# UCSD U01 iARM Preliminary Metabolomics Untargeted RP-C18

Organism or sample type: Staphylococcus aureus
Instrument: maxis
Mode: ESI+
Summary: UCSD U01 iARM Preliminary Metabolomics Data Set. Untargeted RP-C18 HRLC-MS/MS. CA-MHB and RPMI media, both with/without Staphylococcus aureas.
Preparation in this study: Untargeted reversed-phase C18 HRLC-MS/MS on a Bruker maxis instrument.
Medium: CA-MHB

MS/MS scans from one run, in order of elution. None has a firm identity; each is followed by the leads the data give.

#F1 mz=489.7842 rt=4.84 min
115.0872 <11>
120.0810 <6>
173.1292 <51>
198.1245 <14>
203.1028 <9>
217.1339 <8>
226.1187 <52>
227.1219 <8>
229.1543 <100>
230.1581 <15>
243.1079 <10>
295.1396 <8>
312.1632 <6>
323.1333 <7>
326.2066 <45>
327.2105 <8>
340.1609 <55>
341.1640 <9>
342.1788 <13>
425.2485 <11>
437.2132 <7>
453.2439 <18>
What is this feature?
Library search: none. No formula scored well. Low-mass fragments fit 115.0872 C5H11N2O+.

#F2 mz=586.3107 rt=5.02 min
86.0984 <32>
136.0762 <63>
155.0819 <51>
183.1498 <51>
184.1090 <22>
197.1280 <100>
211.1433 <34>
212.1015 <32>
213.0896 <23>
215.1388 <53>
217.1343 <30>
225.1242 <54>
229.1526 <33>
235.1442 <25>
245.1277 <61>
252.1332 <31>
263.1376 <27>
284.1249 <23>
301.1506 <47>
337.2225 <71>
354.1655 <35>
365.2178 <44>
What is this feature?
Tentative composition C26H44N5O10+. This spectrum alone may not be enough to confirm it. (p = 0.53).
Fragment ions: 86.0984: C5H12N+; 136.0762: C8H10NO+; 155.0819: C7H11N2O2+; 183.1498: C10H19N2O+; 184.1090: C8H14N3O2+; 197.1280: C10H17N2O2+; 215.1388: C10H19N2O3+; 217.1343: C13H17N2O+; 225.1242: C11H17N2O3+; 235.1442: C13H19N2O2+; 284.1249: C12H18N3O5+

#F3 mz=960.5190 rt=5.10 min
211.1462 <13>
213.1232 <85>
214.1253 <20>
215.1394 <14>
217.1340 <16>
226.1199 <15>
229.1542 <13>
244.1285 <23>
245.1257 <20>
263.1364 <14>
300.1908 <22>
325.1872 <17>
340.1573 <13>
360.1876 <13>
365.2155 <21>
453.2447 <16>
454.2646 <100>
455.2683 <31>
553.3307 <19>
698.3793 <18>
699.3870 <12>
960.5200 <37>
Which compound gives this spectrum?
Ion C49H70N9O11+, likely [M+H]+ of C49H69N9O11; structure open. This scan alone may not settle the call. (p = 0.81).
Fragment ions: 211.1462: C11H19N2O2+; 217.1340: C13H17N2O+; 226.1199: C10H16N3O3+; 960.5200: C49H70N9O11+ precursor

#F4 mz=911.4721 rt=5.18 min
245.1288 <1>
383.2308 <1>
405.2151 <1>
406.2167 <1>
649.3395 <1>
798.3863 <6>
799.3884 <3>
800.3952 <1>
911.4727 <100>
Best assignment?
Ion C46H64N8NaO10+, likely [M+Na]+ of C46H64N8O10; structure open. Another ion of the same compound would help confirm this. (p = 0.87)

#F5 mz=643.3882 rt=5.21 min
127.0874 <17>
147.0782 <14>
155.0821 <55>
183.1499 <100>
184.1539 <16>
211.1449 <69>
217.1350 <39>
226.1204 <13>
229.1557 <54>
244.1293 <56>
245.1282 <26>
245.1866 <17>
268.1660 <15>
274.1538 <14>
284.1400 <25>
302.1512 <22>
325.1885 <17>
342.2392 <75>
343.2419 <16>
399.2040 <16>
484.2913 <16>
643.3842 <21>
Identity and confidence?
Ion C33H51N6O7+, likely [M+H]+ of C33H50N6O7; structure open. (p = 0.86).
Fragment ions: 127.0874: C6H11N2O+; 147.0782: C5H11N2O3+; 155.0821: C7H11N2O2+; 183.1499: C10H19N2O+; 211.1449: C11H19N2O2+; 217.1350: C13H17N2O+; 226.1204: C10H16N3O3+; 229.1557: C11H21N2O3+; 244.1293: C10H18N3O4+; 245.1282: C14H17N2O2+; 245.1866: C12H25N2O3+; 268.1660: C13H22N3O3+; 284.1400: C16H18N3O2+; 302.1512: C16H20N3O3+; 643.3842: C33H51N6O7+ precursor
Structure candidates for C33H50N6O7 [M+H]+, most likely first: CCC(C)C(NC(=O)C1CCCN1C(=O)C(Cc1ccccc1)NC(=O)C1CCCN1C(=O)CN)C(=O)NC(CC(C)C)C(=O)O: 0.14; CCC(C)C(NC(=O)C(NC(=O)C1CCCN1C(=O)C(Cc1ccccc1)NC(=O)C1CCCN1C(=O)CN)C(C)CC)C(=O)O: 0.09; CC(C)CC(NC(=O)C(CC(C)C)NC(=O)C1CCCN1C(=O)C(Cc1ccccc1)NC(=O)C1CCCN1C(=O)CN)C(=O)O (in silico): 0.04; something else: 0.73

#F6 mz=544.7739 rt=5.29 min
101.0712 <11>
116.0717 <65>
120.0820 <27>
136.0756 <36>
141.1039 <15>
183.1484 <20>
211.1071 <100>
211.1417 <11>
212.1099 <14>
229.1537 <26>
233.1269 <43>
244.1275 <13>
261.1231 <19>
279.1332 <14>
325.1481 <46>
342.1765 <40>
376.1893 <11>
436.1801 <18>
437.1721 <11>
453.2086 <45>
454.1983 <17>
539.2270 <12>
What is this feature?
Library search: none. No formula scored well. Low-mass fragments fit 116.0717 C5H10NO2+, 101.0712 C4H9N2O+.

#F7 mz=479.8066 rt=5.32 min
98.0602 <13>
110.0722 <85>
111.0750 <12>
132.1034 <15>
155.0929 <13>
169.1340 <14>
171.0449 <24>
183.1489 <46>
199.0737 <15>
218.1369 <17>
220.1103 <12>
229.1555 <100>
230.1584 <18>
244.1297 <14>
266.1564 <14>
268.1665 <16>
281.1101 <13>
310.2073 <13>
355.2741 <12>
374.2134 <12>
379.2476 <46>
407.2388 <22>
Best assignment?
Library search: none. No formula scored well.

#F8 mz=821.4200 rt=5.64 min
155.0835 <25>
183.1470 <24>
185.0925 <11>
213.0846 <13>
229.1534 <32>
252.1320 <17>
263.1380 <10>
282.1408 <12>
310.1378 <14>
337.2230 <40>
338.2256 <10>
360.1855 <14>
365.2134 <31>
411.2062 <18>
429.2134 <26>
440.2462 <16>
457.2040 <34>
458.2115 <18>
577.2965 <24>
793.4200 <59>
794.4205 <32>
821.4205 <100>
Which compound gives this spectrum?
Ion C41H57N8O10+, likely [M+H]+ of C41H56N8O10; structure open. (p = 0.77).
Fragment ions: 155.0835: C7H11N2O2+; 185.0925: C8H13N2O3+; 252.1320: C7H18N5O5+; 282.1408: C8H20N5O6+; 794.4205: C40H56N7O10+ (loss of HCN); 821.4205: C41H57N8O10+ precursor

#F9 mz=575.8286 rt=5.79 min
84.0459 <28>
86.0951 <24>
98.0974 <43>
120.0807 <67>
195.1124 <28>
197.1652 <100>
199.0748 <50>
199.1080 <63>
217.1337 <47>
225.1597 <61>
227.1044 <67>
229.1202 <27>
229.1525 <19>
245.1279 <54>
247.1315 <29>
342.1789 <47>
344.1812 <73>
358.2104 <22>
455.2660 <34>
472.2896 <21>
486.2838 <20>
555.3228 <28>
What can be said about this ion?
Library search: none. No formula scored well. Low-mass fragments fit 98.0974 C6H12N+, 86.0951 C5H12N+, 84.0459 C4H6NO+. Commonly read as 86.0951 (leucine or isoleucine immonium), 84.0459 (glutamate or glutamine fragment), though other structures fit.

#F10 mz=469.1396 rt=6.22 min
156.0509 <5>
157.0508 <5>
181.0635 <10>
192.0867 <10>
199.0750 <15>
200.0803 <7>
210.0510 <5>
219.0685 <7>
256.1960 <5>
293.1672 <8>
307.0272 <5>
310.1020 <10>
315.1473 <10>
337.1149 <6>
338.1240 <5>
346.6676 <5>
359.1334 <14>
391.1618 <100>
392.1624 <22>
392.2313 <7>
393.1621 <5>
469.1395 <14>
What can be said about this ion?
Tentative composition C22H26N2NaO6S+. Another ion of the same compound would help confirm this. (p = 0.62).
Fragment ions: 156.0509: C3H10NO6+; 157.0508: C7H9O4+; 338.1240: C20H20NO2S+; 391.1618: C21H24N2NaO4+ (loss of CH2O2S); 469.1395: C22H26N2NaO6S+ precursor

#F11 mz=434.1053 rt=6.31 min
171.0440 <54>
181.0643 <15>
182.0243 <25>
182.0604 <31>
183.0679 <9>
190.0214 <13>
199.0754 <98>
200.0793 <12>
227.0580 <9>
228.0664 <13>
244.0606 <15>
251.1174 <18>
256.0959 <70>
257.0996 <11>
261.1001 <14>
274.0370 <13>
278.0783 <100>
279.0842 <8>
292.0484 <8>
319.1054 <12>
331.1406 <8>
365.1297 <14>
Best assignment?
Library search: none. Candidate ion formulas, none certain: C20H20NO10+ (96% of fragment height); C18H21NNaO10+ (96% of fragment height); C15H20N3O12+ (96% of fragment height).

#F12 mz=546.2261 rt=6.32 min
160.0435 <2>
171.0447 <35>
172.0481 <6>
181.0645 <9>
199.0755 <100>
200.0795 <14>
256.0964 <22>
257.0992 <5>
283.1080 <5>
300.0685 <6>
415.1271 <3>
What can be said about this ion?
Tentative composition C27H36N3O7S+. (p = 0.51).
Fragment ions: 283.1080: C16H15N2O3+

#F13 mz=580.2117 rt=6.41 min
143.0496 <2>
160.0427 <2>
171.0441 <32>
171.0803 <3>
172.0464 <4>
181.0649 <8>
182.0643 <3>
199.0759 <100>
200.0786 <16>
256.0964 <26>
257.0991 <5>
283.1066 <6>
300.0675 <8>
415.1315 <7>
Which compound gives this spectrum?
Tentative composition C30H34N3O7S+. (p = 0.52).
Fragment ions: 283.1066: C16H15N2O3+

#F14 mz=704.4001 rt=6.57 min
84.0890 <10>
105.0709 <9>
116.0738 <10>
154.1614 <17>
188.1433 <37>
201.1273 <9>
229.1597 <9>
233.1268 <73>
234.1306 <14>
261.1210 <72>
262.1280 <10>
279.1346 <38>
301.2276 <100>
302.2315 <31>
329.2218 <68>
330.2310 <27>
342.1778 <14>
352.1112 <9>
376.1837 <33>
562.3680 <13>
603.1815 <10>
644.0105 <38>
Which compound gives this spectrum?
Ion C39H54N5O7+, likely [M+H]+ of C39H53N5O7; structure open. (p = 0.78).
Fragment ions: 105.0709: C8H9+; 154.1614: C10H20N+; 188.1433: C13H18N+; 201.1273: C14H17O+; 229.1597: C16H21O+; 261.1210: C9H17N4O5+; 279.1346: C14H19N2O4+; 342.1778: C14H24N5O5+

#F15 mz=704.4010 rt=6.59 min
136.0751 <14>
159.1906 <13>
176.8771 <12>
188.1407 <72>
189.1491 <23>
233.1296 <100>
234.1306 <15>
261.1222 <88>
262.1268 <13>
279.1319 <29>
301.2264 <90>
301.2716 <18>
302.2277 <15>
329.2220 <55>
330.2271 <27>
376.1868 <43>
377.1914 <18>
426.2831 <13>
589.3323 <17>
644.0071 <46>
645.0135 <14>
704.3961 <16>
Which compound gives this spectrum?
Ion C39H54N5O7+, likely [M+H]+ of C39H53N5O7; structure open. (p = 0.78).
Fragment ions: 136.0751: C8H10NO+; 188.1407: C8H18N3O2+; 189.1491: C10H21O3+; 233.1296: C13H17N2O2+; 301.2716: C18H37O3+; 589.3323: C35H45N2O6+; 704.3961: C39H54N5O7+ precursor

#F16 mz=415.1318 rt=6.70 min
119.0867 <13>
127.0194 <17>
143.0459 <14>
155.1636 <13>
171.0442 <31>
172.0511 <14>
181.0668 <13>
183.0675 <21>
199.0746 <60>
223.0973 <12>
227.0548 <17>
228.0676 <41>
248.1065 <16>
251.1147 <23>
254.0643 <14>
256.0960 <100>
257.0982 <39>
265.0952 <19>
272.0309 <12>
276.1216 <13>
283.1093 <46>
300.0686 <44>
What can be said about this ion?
Tentatively nafcillin, CCOc1ccc2ccccc2c1C(O)=NC1C(=O)N2C1SC(C)(C)C2C(=O)O (C21H22N2O5S, [M+H]+). (p = 0.58).
Fragment ions: 119.0867: C9H11+; 143.0459: C5H7N2O3+; 223.0973: C12H15O4+; 227.0548: C14H11OS+; 248.1065: C17H14NO+; 254.0643: C15H12NOS+; 256.0960: C15H14NO3+; 276.1216: C15H18NO4+
Structure candidates for C21H22N2O5S [M+H]+, most likely first: nafcillin, CCOc1ccc2ccccc2c1C(O)=NC1C(=O)N2C1SC(C)(C)C2C(=O)O: 0.58; CCOc1ccc2ccccc2c1NC(=O)C1C(=O)N2C1SC(C)(C)C2C(=O)O: 0.24; something else: 0.18

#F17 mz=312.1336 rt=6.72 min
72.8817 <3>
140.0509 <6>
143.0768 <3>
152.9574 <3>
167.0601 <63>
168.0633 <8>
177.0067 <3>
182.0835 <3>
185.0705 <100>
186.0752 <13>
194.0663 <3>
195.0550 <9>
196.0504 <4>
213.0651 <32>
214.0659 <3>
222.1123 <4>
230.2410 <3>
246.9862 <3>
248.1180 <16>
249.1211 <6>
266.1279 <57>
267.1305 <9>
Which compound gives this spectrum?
Tentatively CC(C)C(NC(=O)c1cc2c(cn1)[nH]c1ccccc12)C(=O)O (C17H17N3O3, [M+H]+). (p = 0.57).
Fragment ions: 140.0509: C10H6N+; 167.0601: C11H7N2+; 185.0705: C11H9N2O+; 195.0550: C12H7N2O+; 213.0651: C12H9N2O2+ (loss of C5H9NO); 248.1180: C16H14N3+ (loss of CH2O2 + H2O); 266.1279: C16H16N3O+ (loss of CH2O2)
Structure candidates for C17H17N3O3 [M+H]+, most likely first: CC(C)C(NC(=O)c1cc2c(cn1)[nH]c1ccccc12)C(=O)O: 0.57; CC(C)C(NC(=O)c1nccc2c1[nH]c1ccccc12)C(=O)O (in silico): 0.05; something else: 0.38

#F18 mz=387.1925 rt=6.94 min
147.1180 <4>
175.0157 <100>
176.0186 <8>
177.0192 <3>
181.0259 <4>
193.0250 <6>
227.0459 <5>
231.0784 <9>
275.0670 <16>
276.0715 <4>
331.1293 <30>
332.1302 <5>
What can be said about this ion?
Tentative composition C19H32O6P+. (p = 0.66).
Fragment ions: 147.1180: C11H15+; 175.0157: C6H8O4P+; 181.0259: C5H10O5P+; 193.0250: C6H10O5P+; 227.0459: C10H12O4P+; 231.0784: C10H16O4P+; 275.0670: C11H16O6P+; 331.1293: C15H24O6P+ (loss of C4H8)
Structure candidates for C19H31O6P [M+H]+, most likely first: CC(C)(C)c1ccc(OP2(=O)OCC(CO)(CO)CO2)c(C(C)(C)C)c1 (in silico): 0.18; something else: 0.82

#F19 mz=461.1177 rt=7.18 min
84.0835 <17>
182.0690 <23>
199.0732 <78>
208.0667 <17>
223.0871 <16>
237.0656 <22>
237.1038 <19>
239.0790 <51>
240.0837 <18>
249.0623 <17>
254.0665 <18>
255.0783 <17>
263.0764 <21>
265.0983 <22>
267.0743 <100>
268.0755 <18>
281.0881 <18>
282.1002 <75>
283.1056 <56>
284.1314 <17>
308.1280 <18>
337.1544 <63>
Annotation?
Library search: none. Candidate ion formulas, none certain: C21H21N2O10+ (93% of fragment height).

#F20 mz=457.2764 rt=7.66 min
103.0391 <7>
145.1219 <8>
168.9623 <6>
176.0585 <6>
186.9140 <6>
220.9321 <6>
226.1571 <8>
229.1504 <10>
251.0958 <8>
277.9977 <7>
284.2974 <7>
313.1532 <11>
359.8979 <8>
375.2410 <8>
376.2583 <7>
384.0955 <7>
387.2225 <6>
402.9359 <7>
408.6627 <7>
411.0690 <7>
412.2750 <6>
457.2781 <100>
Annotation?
Tentative composition C22H42NaO8+. Another ion of the same compound would help confirm this.

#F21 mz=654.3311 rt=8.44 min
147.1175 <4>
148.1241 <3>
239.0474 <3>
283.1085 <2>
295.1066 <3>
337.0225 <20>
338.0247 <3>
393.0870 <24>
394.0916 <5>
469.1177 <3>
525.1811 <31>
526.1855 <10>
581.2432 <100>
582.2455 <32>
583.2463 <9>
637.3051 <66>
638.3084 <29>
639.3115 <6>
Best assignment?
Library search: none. Candidate ion formulas, none certain: C36H48NO10+ (100% of fragment height); C42H44N3O4+ (100% of fragment height). Neutral losses: NH3 to 637.3051.

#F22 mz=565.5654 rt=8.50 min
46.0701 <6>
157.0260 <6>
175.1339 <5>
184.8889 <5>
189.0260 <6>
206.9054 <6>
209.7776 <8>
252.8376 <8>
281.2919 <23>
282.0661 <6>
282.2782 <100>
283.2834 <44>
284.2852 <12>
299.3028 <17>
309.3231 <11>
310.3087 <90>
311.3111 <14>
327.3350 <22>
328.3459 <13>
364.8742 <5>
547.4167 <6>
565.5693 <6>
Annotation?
Tentative composition C36H73N2O2+. (p = 0.58).
Fragment ions: 282.2782: C18H36NO+; 310.3087: C20H40NO+; 327.3350: C20H43N2O+; 565.5693: C36H73N2O2+ precursor
Structure candidates for C36H72N2O2 [M+H]+, most likely first: N-[2-(hexadecanoylamino)ethyl]octadecanamide, CCCCCCCCCCCCCCCCCC(=O)NCCNC(=O)CCCCCCCCCCCCCCC: 0.31; N-[4-(hexadecanoylamino)butyl]hexadecanamide, CCCCCCCCCCCCCCCC(=O)NCCCCNC(=O)CCCCCCCCCCCCCCC: 0.07; something else: 0.62
